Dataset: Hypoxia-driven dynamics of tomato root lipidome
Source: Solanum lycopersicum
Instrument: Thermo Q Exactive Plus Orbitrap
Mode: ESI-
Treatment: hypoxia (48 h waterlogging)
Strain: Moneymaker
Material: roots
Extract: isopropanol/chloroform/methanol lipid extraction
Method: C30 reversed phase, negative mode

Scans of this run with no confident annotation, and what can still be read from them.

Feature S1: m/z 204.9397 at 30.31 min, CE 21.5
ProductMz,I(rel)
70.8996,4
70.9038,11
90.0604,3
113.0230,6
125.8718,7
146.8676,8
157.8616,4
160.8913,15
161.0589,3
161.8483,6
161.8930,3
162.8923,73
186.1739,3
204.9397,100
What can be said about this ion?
Likely inorganic or metal-containing ion. (p = 0.80)

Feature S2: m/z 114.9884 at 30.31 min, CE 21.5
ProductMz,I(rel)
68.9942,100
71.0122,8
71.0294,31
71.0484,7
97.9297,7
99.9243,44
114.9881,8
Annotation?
Likely inorganic or metal-containing ion. A better scan would help confirm this. (p = 0.78) The spectrum may be mixed.

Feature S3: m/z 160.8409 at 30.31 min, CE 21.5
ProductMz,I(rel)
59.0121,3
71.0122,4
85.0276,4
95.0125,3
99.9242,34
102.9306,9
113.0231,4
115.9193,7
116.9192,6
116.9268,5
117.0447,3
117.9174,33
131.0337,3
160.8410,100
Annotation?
Likely inorganic or metal-containing ion. (p = 0.80) The spectrum may be mixed.

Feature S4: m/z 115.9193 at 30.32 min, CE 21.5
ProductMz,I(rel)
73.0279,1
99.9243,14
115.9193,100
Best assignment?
Likely inorganic or metal-containing ion. A better scan would help confirm this. (p = 0.78)

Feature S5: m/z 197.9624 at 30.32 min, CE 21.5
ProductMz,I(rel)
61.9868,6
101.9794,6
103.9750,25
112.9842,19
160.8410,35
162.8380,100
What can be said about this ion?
Likely inorganic or metal-containing ion. (p = 0.80) The spectrum may be mixed.

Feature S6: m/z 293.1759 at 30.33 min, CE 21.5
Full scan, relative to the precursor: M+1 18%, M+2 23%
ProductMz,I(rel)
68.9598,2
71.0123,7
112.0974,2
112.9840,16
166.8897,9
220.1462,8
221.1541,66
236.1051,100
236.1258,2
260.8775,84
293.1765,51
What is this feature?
C17H25O4-; most likely C17H26O4 as [M-H]-. No structure assigned. A better scan would help confirm this. (p = 0.86)

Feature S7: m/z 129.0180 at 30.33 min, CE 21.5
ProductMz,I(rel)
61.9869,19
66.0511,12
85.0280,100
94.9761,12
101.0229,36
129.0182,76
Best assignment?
Likely inorganic or metal-containing ion. A better scan would help confirm this. (p = 0.78) The spectrum may be mixed.

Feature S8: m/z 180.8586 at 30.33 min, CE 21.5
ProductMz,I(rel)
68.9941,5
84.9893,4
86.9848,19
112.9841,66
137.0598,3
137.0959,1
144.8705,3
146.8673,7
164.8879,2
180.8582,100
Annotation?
Likely inorganic or metal-containing ion. (p = 0.80) The spectrum may be mixed.

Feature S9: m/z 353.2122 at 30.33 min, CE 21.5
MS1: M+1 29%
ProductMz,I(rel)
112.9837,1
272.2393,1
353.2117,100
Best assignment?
Best ion formula, uncertain: C23H29O3-. A better scan would help confirm this.

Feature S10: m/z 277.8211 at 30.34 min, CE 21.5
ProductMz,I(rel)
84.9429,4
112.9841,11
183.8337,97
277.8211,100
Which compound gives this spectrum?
Likely inorganic or metal-containing ion. A better scan would help confirm this. (p = 0.78)

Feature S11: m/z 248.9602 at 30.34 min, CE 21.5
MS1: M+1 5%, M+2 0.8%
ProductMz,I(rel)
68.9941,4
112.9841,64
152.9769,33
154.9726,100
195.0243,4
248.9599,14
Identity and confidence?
Likely inorganic or metal-containing ion. (p = 0.80)

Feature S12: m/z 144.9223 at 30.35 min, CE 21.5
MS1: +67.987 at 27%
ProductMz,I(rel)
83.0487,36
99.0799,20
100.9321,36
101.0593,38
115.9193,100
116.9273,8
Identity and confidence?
Likely inorganic or metal-containing ion. (p = 0.80)

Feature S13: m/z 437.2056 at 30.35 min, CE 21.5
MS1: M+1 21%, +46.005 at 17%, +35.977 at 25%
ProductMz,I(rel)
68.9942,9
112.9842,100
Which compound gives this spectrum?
Best ion formula, uncertain: C23H30N2NaO5-. Another ion of the same compound would help confirm this.

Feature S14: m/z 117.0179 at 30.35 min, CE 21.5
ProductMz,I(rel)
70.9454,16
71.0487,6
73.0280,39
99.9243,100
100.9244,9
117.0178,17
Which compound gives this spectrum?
Likely inorganic or metal-containing ion. (p = 0.80) The spectrum may be mixed.

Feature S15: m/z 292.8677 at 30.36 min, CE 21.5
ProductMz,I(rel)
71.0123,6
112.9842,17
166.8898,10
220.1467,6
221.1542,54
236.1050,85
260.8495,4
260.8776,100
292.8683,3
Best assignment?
Likely inorganic or metal-containing ion. A better scan would help confirm this. (p = 0.78) The spectrum may be mixed.
